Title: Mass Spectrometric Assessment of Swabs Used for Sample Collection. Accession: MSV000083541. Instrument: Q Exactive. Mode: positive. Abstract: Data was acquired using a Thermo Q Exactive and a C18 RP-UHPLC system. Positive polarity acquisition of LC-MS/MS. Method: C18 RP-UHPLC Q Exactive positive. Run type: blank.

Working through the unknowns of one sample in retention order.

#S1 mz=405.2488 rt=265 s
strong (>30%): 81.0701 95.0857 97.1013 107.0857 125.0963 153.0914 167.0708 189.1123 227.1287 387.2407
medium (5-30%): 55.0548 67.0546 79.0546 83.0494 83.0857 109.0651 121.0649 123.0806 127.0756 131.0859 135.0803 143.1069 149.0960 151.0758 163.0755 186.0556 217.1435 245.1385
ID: Best ion formula, uncertain: C20H37O8+.
Peaks: 55.0548 C4H7+; 67.0546 C5H7+; 79.0546 C6H7+; 81.0701 C6H9+; 83.0494 C5H7O+; 83.0857 C6H11+; 95.0857 C7H11+; 97.1013 C7H13+; 107.0857 C8H11+; 109.0651 C7H9O+; 121.0649 C8H9O+; 123.0806 C8H11O+; 125.0963 C8H13O+; 127.0756 C7H11O2+; 131.0859 C10H11+; 135.0803 C9H11O+; 143.1069 C8H15O2+; 149.0960 C10H13O+; 151.0758 C9H11O2+; 153.0914 C9H13O2+; 163.0755 C10H11O2+; 167.0708 C9H11O3+; 189.1123 C9H17O4+; 217.1435 C11H21O4+ (loss of C9H16O4); 227.1287 C12H19O4+ (loss of C8H18O4); 245.1385 C12H21O5+ (loss of C8H16O3)

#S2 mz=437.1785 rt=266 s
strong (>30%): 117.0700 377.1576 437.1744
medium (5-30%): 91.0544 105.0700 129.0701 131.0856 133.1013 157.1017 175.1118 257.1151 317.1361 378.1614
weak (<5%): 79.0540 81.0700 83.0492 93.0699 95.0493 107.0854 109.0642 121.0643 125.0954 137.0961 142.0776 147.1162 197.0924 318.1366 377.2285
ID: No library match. Ranked ion formulas (unconfirmed): C20H30NaO9+ 0.17. Mass differences fit C2H4O2 to 377.1576. By mass alone: 157.1017 C12H13+, 133.1013 C10H13+, 131.0856 C10H11+, 129.0701 C10H9+, 117.0700 C9H9+, 105.0700 C8H9+, 95.0493 C6H7O+, 93.0699 C7H9+, 91.0544 C7H7+, 81.0700 C6H9+.

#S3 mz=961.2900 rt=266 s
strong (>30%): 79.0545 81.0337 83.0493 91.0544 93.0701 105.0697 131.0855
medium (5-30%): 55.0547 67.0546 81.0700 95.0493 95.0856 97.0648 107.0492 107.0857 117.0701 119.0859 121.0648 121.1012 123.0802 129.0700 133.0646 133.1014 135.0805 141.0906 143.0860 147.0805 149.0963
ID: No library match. No formula scored well. By mass alone: 149.0963 C10H13O+, 143.0860 C11H11+, 133.1014 C10H13+, 131.0855 C10H11+, 129.0700 C10H9+, 121.1012 C9H13+, 119.0859 C9H11+, 117.0701 C9H9+, 107.0857 C8H11+, 105.0697 C8H9+, 95.0856 C7H11+, 95.0493 C6H7O+, 93.0701 C7H9+, 91.0544 C7H7+, 83.0493 C5H7O+, 81.0700 C6H9+, 81.0337 C5H5O+, 79.0545 C6H7+, 67.0546 C5H7+, 55.0547 C4H7+. Commonly read as 91.0544 (benzyl or tropylium), though other structures fit.

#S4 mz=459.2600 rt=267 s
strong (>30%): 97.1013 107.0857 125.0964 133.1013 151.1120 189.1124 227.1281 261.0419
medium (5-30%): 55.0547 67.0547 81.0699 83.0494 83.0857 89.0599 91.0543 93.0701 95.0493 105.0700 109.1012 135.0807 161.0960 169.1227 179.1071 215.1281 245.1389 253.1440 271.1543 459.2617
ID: Best ion formula, uncertain: C23H39O9+. (p = 0.83).
Peaks: 55.0547 C4H7+; 67.0547 C5H7+; 81.0699 C6H9+; 83.0494 C5H7O+; 83.0857 C6H11+; 89.0599 C4H9O2+; 91.0543 C7H7+; 93.0701 C7H9+; 95.0493 C6H7O+; 97.1013 C7H13+; 105.0700 C8H9+; 107.0857 C8H11+; 109.1012 C8H13+; 125.0964 C8H13O+; 133.1013 C10H13+; 135.0807 C9H11O+; 151.1120 C10H15O+; 161.0960 C11H13O+; 169.1227 C10H17O2+; 179.1071 C11H15O2+; 189.1124 C9H17O4+; 215.1281 C11H19O4+; 227.1281 C12H19O4+; 245.1389 C12H21O5+; 253.1440 C14H21O4+; 271.1543 C14H23O5+ (loss of C9H16O4); 459.2617 precursor

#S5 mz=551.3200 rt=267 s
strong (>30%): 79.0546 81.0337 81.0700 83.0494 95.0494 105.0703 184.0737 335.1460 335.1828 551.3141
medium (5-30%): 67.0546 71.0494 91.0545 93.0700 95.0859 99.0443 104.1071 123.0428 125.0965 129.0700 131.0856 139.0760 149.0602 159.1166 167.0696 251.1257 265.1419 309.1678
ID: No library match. No formula scored well. By mass alone: 159.1166 C12H15+, 139.0760 C8H11O2+, 131.0856 C10H11+, 129.0700 C10H9+, 125.0965 C8H13O+, 105.0703 C8H9+, 104.1071 C5H14NO+, 99.0443 C5H7O2+, 95.0859 C7H11+, 95.0494 C6H7O+, 93.0700 C7H9+, 91.0545 C7H7+, 83.0494 C5H7O+, 81.0700 C6H9+, 81.0337 C5H5O+, 79.0546 C6H7+, 71.0494 C4H7O+, 67.0546 C5H7+. Commonly read as 104.1071 (choline), 91.0545 (benzyl or tropylium), though other structures fit.

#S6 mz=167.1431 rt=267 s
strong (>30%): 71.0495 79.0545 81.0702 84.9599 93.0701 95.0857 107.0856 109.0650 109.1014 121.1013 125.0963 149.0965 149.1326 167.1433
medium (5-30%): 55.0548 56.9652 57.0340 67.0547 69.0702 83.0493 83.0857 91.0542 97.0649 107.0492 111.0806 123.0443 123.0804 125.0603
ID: Ion C11H19O+, likely [M+H]+ of C11H18O; structure open. (p = 0.81).
Possible structures for C11H18O [M+H]+ (probability): Nopol, CC1(C)C2CC=C(CCO)C1C2 0.12; not listed 0.88
Peaks: 55.0548 C4H7+ (loss of C7H12O); 57.0340 C3H5O+ (loss of C8H14); 67.0547 C5H7+ (loss of C6H12O); 69.0702 C5H9+ (loss of C6H10O); 71.0495 C4H7O+ (loss of C7H12); 79.0545 C6H7+ (loss of C5H12O); 81.0702 C6H9+ (loss of C5H10O); 83.0493 C5H7O+ (loss of C6H12); 83.0857 C6H11+ (loss of C5H8O); 91.0542 C7H7+ (loss of C4H12O); 93.0701 C7H9+ (loss of C4H10O); 95.0857 C7H11+ (loss of C4H8O); 97.0649 C6H9O+ (loss of C5H10); 107.0856 C8H11+ (loss of C3H8O); 109.0650 C7H9O+ (loss of C4H10); 109.1014 C8H13+ (loss of C3H6O); 111.0806 C7H11O+ (loss of C4H8); 121.1013 C9H13+ (loss of C2H6O); 123.0804 C8H11O+ (loss of C3H8); 125.0963 C8H13O+ (loss of C3H6); 149.1326 C11H17+ (loss of H2O); 167.1433 precursor

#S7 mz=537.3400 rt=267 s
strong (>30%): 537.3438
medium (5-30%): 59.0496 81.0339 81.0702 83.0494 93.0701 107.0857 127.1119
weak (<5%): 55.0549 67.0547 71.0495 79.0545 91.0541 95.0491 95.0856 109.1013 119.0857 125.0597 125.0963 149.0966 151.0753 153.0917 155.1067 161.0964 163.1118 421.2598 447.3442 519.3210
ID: Best ion formula, uncertain: C30H49O8+. Another ion of the same compound would help confirm this. (p = 0.52).
Peaks: 55.0549 C4H7+; 59.0496 C3H7O+; 67.0547 C5H7+; 71.0495 C4H7O+; 79.0545 C6H7+; 81.0339 C5H5O+; 81.0702 C6H9+; 83.0494 C5H7O+; 91.0541 C7H7+; 93.0701 C7H9+; 95.0491 C6H7O+; 95.0856 C7H11+; 107.0857 C8H11+; 109.1013 C8H13+; 119.0857 C9H11+; 125.0597 C7H9O2+; 125.0963 C8H13O+; 127.1119 C8H15O+; 149.0966 C10H13O+; 151.0753 C9H11O2+; 153.0917 C9H13O2+; 155.1067 C9H15O2+; 161.0964 C11H13O+; 163.1118 C11H15O+; 421.2598 C24H37O6+ (loss of C6H12O2); 537.3438 precursor

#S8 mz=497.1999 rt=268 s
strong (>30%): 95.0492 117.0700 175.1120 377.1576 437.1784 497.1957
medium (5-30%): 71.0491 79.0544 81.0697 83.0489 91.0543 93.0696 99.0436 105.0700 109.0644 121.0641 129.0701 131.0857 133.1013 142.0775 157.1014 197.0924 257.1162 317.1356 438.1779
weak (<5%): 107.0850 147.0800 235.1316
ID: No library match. No formula scored well. Mass differences fit C2H4O2 to 437.1784, C6H12O6 to 317.1356. By mass alone: 157.1014 C12H13+, 133.1013 C10H13+, 131.0857 C10H11+, 129.0701 C10H9+, 117.0700 C9H9+, 105.0700 C8H9+, 95.0492 C6H7O+, 93.0696 C7H9+, 91.0543 C7H7+, 81.0697 C6H9+, 79.0544 C6H7+. Commonly read as 91.0543 (benzyl or tropylium), though other structures fit.

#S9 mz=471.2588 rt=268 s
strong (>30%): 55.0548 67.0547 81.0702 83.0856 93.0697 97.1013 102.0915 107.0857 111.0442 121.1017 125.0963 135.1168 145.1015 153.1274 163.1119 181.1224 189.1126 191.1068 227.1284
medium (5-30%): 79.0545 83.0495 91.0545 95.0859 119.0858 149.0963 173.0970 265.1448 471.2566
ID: Best ion formula, uncertain: C24H39O9+. (p = 0.88).
Peaks: 55.0548 C4H7+; 67.0547 C5H7+; 79.0545 C6H7+; 81.0702 C6H9+; 83.0495 C5H7O+; 83.0856 C6H11+; 91.0545 C7H7+; 93.0697 C7H9+; 95.0859 C7H11+; 97.1013 C7H13+; 107.0857 C8H11+; 111.0442 C6H7O2+; 119.0858 C9H11+; 121.1017 C9H13+; 125.0963 C8H13O+; 135.1168 C10H15+; 145.1015 C11H13+; 149.0963 C10H13O+; 153.1274 C10H17O+; 163.1119 C11H15O+; 173.0970 C12H13O+; 181.1224 C11H17O2+; 189.1126 C9H17O4+; 191.1068 C12H15O2+; 227.1284 C12H19O4+; 265.1448 C15H21O4+; 471.2566 precursor

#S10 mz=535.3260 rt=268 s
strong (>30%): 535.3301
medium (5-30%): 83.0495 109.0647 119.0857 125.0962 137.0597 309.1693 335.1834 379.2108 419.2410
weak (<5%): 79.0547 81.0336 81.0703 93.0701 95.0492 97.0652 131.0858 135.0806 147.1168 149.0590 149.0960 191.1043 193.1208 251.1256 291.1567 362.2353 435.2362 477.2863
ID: Best ion formula, uncertain: C30H47O8+. (p = 0.62).
Peaks: 79.0547 C6H7+; 81.0336 C5H5O+; 81.0703 C6H9+; 83.0495 C5H7O+; 93.0701 C7H9+; 95.0492 C6H7O+; 97.0652 C6H9O+; 109.0647 C7H9O+; 119.0857 C9H11+; 125.0962 C8H13O+; 131.0858 C10H11+; 135.0806 C9H11O+; 137.0597 C8H9O2+; 147.1168 C11H15+; 149.0590 C9H9O2+; 149.0960 C10H13O+; 309.1693 C17H25O5+; 379.2108 C21H31O6+ (loss of C9H16O2); 419.2410 C24H35O6+ (loss of C6H12O2); 435.2362 C24H35O7+ (loss of C6H12O); 477.2863 C27H41O7+ (loss of C3H6O); 535.3301 precursor

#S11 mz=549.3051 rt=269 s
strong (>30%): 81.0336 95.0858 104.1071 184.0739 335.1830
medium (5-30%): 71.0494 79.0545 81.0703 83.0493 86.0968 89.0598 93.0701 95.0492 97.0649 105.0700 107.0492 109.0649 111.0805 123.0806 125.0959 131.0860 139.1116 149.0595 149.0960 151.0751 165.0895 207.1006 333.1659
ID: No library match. No formula scored well. By mass alone: 131.0860 C10H11+, 123.0806 C8H11O+, 109.0649 C7H9O+, 107.0492 C7H7O+, 105.0700 C8H9+, 104.1071 C5H14NO+, 97.0649 C6H9O+, 95.0858 C7H11+, 93.0701 C7H9+, 89.0598 C4H9O2+, 86.0968 C5H12N+, 83.0493 C5H7O+, 81.0703 C6H9+, 81.0336 C5H5O+, 79.0545 C6H7+, 71.0494 C4H7O+. Commonly read as 104.1071 (choline), though other structures fit.

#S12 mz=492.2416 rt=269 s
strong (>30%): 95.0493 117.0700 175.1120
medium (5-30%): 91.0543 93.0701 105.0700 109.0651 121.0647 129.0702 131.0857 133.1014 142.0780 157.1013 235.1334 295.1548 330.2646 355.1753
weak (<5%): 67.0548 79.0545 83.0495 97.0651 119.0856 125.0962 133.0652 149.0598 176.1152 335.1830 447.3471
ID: Ion C22H38NO11+, likely [M+NH4]+ of C22H34O11; structure open. (p = 0.88).
Peaks: 67.0548 C5H7+; 79.0545 C6H7+; 83.0495 C5H7O+; 91.0543 C7H7+; 93.0701 C7H9+; 95.0493 C6H7O+; 97.0651 C6H9O+; 105.0700 C8H9+; 109.0651 C7H9O+; 117.0700 C9H9+; 119.0856 C9H11+; 121.0647 C8H9O+; 125.0962 C8H13O+; 129.0702 C10H9+; 131.0857 C10H11+; 133.1014 C10H13+; 149.0598 C9H9O2+; 157.1013 C12H13+; 175.1120 C12H15O+; 235.1334 C14H19O3+; 295.1548 C16H23O5+ (loss of C6H15NO6); 330.2646 C18H36NO4+ (loss of C4H2O7); 355.1753 C18H27O7+ (loss of C4H11NO4)

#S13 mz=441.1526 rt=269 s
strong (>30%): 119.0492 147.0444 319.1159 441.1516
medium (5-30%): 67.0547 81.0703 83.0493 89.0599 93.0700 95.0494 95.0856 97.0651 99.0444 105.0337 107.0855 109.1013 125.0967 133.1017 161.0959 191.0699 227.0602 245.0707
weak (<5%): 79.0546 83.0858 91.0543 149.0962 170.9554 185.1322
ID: Ion C22H26NaO8+, likely [M+Na]+ of C22H26O8; structure open. (p = 0.79).
Peaks: 67.0547 C5H7+; 79.0546 C6H7+; 81.0703 C6H9+; 83.0493 C5H7O+; 83.0858 C6H11+; 89.0599 C4H9O2+; 91.0543 C7H7+; 93.0700 C7H9+; 95.0494 C6H7O+; 95.0856 C7H11+; 97.0651 C6H9O+; 99.0444 C5H7O2+; 105.0337 C7H5O+; 107.0855 C8H11+; 109.1013 C8H13+; 119.0492 C8H7O+; 125.0967 C8H13O+; 133.1017 C10H13+; 147.0444 C9H7O2+; 149.0962 C10H13O+; 161.0959 C11H13O+; 185.1322 C14H17+; 191.0699 C11H11O3+; 319.1159 C15H20NaO6+ (loss of C7H6O2); 441.1516 precursor

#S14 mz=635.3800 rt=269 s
strong (>30%): 79.0545 81.0338 81.0701 83.0494 89.0596 91.0544 95.0493 97.0650 105.0701 131.0857
medium (5-30%): 55.0548 67.0546 93.0701 95.0856 107.0493 109.0651 117.0703 119.0857 121.1015 123.0806 129.0699 133.0865 133.1015 149.0961 151.0755 157.1012 447.3451 635.3750
ID: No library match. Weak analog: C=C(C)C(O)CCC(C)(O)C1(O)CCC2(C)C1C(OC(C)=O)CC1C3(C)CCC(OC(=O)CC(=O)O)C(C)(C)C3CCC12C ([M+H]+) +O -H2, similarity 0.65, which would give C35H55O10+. Ranked ion formulas (unconfirmed): C35H55O10+ 0.30. By mass alone: 157.1012 C12H13+, 133.1015 C10H13+, 133.0865 C6H13O3+, 131.0857 C10H11+, 129.0699 C10H9+, 123.0806 C8H11O+, 121.1015 C9H13+, 119.0857 C9H11+, 117.0703 C9H9+, 109.0651 C7H9O+, 107.0493 C7H7O+, 105.0701 C8H9+, 97.0650 C6H9O+, 95.0856 C7H11+, 95.0493 C6H7O+, 93.0701 C7H9+, 91.0544 C7H7+, 89.0596 C4H9O2+, 83.0494 C5H7O+, 81.0701 C6H9+, 81.0338 C5H5O+, 79.0545 C6H7+, 67.0546 C5H7+, 55.0548 C4H7+. Commonly read as 133.0865 (polyethylene glycol unit), 91.0544 (benzyl or tropylium), 89.0596 (polyethylene glycol unit), though other structures fit.

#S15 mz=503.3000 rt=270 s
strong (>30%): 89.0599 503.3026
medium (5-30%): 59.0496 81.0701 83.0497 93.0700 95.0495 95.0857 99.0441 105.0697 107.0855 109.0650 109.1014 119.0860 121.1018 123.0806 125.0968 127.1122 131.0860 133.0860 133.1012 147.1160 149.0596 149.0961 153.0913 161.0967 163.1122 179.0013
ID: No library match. Ranked ion formulas (unconfirmed): C29H43O7+ 0.83. Top candidate: [M+H]+ of C29H42O7. If C29H43O7+: assigned ions: 163.1122 C11H15O+, 161.0967 C11H13O+, 153.0913 C9H13O2+, 149.0961 C10H13O+, 149.0596 C9H9O2+, 147.1160 C11H15+, 133.1012 C10H13+, 131.0860 C10H11+, 127.1122 C8H15O+, 125.0968 C8H13O+, 123.0806 C8H11O+, 121.1018 C9H13+, 119.0860 C9H11+, 109.1014 C8H13+, 109.0650 C7H9O+, 107.0855 C8H11+, 105.0697 C8H9+, 99.0441 C5H7O2+, 95.0857 C7H11+, 95.0495 C6H7O+, 93.0700 C7H9+, 83.0497 C5H7O+, 81.0701 C6H9+, 59.0496 C3H7O+.
